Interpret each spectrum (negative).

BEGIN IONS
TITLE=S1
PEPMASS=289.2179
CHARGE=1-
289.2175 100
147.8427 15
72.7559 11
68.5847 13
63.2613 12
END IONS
Ion formula C19H29O2-; adduct and structure open. This scan alone may not settle the call. Retention 866 s. CE 40.

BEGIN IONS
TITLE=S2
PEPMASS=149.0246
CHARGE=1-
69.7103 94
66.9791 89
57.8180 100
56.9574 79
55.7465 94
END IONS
Ion formula probably C8H5O3-. This scan alone may not settle the call. Some main peaks are unassigned, so the spectrum may be mixed. Retention 867 s. CE 40.

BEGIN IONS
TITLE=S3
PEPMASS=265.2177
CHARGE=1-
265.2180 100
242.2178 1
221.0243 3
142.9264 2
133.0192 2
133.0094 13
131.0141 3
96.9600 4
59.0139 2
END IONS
Ion formula probably C17H29O2-. May be an in-source fragment. Retention 867 s. CE 40.

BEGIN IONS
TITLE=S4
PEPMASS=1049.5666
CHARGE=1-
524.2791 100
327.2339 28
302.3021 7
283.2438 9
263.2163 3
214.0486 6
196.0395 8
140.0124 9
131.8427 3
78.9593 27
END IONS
Ion formula probably C54H87N2O14P2-. Some main peaks are unassigned, so the spectrum may be mixed. Retention 867 s. CE 40.

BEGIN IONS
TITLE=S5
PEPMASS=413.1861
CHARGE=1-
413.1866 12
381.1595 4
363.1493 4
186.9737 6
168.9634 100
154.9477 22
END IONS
Tentative formulas, best first: C17H33O9S- 0.28. Retention 870 s. CE 40.

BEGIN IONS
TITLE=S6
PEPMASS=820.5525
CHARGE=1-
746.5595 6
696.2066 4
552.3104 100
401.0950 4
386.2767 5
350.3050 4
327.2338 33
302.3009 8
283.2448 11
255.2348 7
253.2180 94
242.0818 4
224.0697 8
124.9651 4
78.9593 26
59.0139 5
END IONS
Ion formula probably C46H79NO9P-. Class: Glycerophospholipids. Confidence 0.79. Retention 871 s. CE 40.
Fragment ions: 552.3104: C29H47NO7P- | 327.2338: C22H31O2- | 283.2448: C21H31- | 253.2180: C16H29O2- | 224.0697: C7H15NO5P- | 78.9593: O3P- | 59.0139: C2H3O2-

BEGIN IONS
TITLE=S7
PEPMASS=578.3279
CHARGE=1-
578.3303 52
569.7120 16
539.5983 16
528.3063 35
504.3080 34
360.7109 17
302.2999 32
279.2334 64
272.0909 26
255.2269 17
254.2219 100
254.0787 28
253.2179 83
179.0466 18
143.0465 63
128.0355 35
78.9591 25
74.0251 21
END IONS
Neutral losses: C12H20O10 to 254.2219. Retention 871 s. CE 40.

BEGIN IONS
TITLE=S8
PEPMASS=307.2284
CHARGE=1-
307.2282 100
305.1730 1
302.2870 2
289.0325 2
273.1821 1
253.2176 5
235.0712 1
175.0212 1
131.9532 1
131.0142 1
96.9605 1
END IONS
Ion formula probably C19H31O3-. Another ion of the same compound would help confirm this. Retention 872 s. CE 40.

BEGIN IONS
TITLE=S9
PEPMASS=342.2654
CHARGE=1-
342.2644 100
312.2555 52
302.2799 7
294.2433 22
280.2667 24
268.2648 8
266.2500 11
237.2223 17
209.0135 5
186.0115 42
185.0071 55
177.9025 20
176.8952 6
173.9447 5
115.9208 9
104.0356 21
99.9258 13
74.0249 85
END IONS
[M-H]- of C19H37NO4; probably Ser-C16:0, CCCCCCCCCCCCCCCC(=O)NC(CO)C(=O)O or a near isomer. Class: Carboxylic acids and derivatives. Confidence 0.73. Retention 873 s. CE 40.
Chance of each structure for C19H37NO4 [M-H]-: Ser-C16:0, CCCCCCCCCCCCCCCC(=O)NC(CO)C(=O)O: 73% | none of these: 27%
Fragment ions: 342.2644: C19H36NO4- precursor | 312.2555: C18H34NO3- (CH2O lost) | 268.2648: C17H34NO- (C2H2O3 lost) | 266.2500: C17H32NO- (C2H4O3 lost) | 237.2223: C16H29O- | 104.0356: C3H6NO3- | 74.0249: C2H4NO2-

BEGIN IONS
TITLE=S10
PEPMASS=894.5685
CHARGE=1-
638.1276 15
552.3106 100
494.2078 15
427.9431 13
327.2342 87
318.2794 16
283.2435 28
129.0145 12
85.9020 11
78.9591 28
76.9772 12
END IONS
Ion formula probably C52H81NO9P-. Retention 874 s. CE 40.
Fragment ions: 552.3106: C29H47NO7P- | 494.2078: C25H35O8P-• | 327.2342: C22H31O2- | 283.2435: C21H31- | 78.9591: O3P-

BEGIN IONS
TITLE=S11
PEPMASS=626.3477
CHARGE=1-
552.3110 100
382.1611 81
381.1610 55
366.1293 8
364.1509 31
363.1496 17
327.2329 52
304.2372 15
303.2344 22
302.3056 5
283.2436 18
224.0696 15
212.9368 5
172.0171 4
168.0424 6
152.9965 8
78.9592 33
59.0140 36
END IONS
A weak lead: LPC 22:6, C30H50NO7P, [M+CH3COO]-. Confidence 0.61. Retention 874 s. CE 40.
Fragment ions: 552.3110: C29H47NO7P- (C3H6O2 lost) | 327.2329: C22H31O2- | 303.2344: C20H31O2- | 283.2436: C21H31- | 224.0696: C7H15NO5P- | 152.9965: C3H6O5P- | 78.9592: O3P- | 59.0140: C2H3O2-

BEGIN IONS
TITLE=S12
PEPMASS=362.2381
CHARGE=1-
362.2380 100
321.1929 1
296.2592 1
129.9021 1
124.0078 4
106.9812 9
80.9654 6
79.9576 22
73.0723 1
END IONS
[M-H]- of C18H37NO4S; probably Tau-C16:0, CCCCCCCCCCCCCCCC(=O)NCCS(=O)(=O)O or a near isomer. Class: Fatty Acyls. Confidence 0.81. Retention 875 s. CE 40.
Chance of each structure for C18H37NO4S [M-H]-: Tau-C16:0, CCCCCCCCCCCCCCCC(=O)NCCS(=O)(=O)O: 81% | none of these: 19%
Fragment ions: 362.2380: C18H36NO4S- precursor | 124.0078: C2H6NO3S- | 106.9812: C2H3O3S- | 80.9654: HO3S-

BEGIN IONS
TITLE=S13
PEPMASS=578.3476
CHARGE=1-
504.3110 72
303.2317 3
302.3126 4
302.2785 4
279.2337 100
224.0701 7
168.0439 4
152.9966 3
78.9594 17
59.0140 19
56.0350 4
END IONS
Likely the lipid LPC 18:2 (C26H50NO7P, [M+CH3COO]-). Confidence 0.87. Retention 875 s. CE 40.
Fragment ions: 504.3110: C25H47NO7P- (C3H6O2 lost) | 279.2337: C18H31O2- | 224.0701: C7H15NO5P- | 78.9594: O3P- | 59.0140: C2H3O2-

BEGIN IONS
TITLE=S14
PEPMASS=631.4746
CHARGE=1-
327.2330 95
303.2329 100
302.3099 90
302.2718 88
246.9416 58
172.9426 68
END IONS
Ion formula probably C42H63O4-. Some main peaks are unassigned, so the spectrum may be mixed. Retention 876 s. CE 40.

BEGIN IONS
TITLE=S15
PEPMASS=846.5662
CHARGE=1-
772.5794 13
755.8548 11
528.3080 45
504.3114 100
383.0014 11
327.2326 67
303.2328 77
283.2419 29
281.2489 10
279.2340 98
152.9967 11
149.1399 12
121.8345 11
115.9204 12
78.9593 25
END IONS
Likely the lipid PC 40:7;O (C48H82NO9P, [M-H]-). This scan alone may not settle the call. Confidence 0.72. Retention 877 s. CE 40.
Fragment ions: 772.5794: C47H81O6P-• | 504.3114: C25H47NO7P- | 327.2326: C15H36O5P- | 281.2489: C18H33O2- | 279.2340: C18H31O2- | 152.9967: C3H6O5P- | 78.9593: O3P-

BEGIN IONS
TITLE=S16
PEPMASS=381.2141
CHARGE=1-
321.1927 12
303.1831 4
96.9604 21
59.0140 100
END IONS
Ion formula probably C17H33O9-. Confidence 0.77. Retention 877 s. CE 40.
Fragment ions: 321.1927: C15H29O7- (C2H4O2 lost) | 59.0140: C2H3O2-

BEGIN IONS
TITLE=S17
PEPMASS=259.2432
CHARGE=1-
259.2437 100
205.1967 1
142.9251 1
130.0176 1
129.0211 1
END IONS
Ion formula C19H31-; adduct and structure open. May be an in-source fragment. Retention 878 s. CE 40.

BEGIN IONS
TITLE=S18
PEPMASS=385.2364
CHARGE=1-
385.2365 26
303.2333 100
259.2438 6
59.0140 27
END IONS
No confident match or formula. Retention 879 s. CE 40.

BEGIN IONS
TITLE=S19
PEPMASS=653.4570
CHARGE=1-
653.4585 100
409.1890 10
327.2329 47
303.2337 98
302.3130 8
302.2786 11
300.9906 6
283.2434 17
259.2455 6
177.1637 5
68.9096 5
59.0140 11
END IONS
Ion formula probably C42H62NaO4-. Another ion of the same compound would help confirm this. Confidence 0.69. Retention 879 s. CE 40.
Fragment ions: 653.4585: C42H62NaO4- precursor | 327.2329: C22H31O2- | 303.2337: C20H31O2- | 283.2434: C21H31- | 59.0140: C2H3O2-

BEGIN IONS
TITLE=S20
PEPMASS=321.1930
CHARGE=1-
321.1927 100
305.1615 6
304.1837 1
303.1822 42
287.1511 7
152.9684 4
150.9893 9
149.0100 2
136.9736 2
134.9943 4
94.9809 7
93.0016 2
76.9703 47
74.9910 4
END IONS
Ion formula probably C15H29O7-. Another ion of the same compound would help confirm this. Confidence 0.76. Retention 880 s. CE 40.
Fragment ions: 321.1927: C15H29O7- precursor | 305.1615: C14H25O7- (CH4 lost) | 303.1822: C15H27O6- (H2O lost) | 287.1511: C14H23O6- (CH6O lost) | 150.9893: C3H3O7- | 149.0100: C4H5O6- | 136.9736: C2HO7- | 134.9943: C3H3O6-

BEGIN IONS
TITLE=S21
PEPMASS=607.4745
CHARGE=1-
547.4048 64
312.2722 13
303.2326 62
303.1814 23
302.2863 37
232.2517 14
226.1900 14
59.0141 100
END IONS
Ion formula probably C40H63O4-. Some main peaks are unassigned, so the spectrum may be mixed. Retention 880 s. CE 40.

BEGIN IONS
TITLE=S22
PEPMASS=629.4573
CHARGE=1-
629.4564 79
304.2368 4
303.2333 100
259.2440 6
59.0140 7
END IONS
Ion formula probably C40H62NaO4-. Another ion of the same compound would help confirm this. Confidence 0.78. Retention 880 s. CE 40.
Fragment ions: 629.4564: C40H62NaO4- precursor | 303.2333: C20H31O2- | 259.2440: C19H31- | 59.0140: C2H3O2-

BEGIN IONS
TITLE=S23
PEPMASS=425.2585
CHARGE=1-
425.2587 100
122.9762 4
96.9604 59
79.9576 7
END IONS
Tentatively 2-[2-(2-tetradecoxyethoxy)ethoxy]ethyl hydrogen sulfate, CCCCCCCCCCCCCCOCCOCCOCCOS(=O)(=O)O or a related isomer (C20H42O7S, [M-H]-). Class: Organic sulfuric acids and derivatives. Confidence 0.51. Retention 881 s. CE 40.
Chance of each structure for C20H42O7S [M-H]-: 2-[2-(2-tetradecoxyethoxy)ethoxy]ethyl hydrogen sulfate, CCCCCCCCCCCCCCOCCOCCOCCOS(=O)(=O)O: 51% | none of these: 49%
Fragment ions: 425.2587: C20H41O7S- precursor | 122.9762: C2H3O4S- | 96.9604: HO4S-

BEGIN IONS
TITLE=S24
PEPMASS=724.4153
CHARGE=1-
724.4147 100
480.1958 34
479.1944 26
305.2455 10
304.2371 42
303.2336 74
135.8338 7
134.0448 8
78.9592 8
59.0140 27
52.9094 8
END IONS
Not annotated. Retention 881 s. CE 40.

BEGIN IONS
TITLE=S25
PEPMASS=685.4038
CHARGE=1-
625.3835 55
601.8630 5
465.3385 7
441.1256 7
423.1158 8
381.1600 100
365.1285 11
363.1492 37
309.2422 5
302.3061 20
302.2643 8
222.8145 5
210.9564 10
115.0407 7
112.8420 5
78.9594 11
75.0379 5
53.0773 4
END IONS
Neutral losses: C2H4O2 to 625.3835. Retention 883 s. CE 40.

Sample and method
Species: Mus musculus
MS platform: Thermo Q Exactive HF hybrid Orbitrap
Preparation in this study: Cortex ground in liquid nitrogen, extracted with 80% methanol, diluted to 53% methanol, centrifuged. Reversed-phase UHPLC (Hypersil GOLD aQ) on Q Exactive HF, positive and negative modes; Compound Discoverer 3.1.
Genotype: FMR1 knockout
Material: anterior cingulate cortex
Sample: chromatography: Reversed phase; Thermo Hypersil GOLD aQ (100 x 2.1mm,1.9um); treatment: KO; sample source: Anterior Cingulate Cortex
Project: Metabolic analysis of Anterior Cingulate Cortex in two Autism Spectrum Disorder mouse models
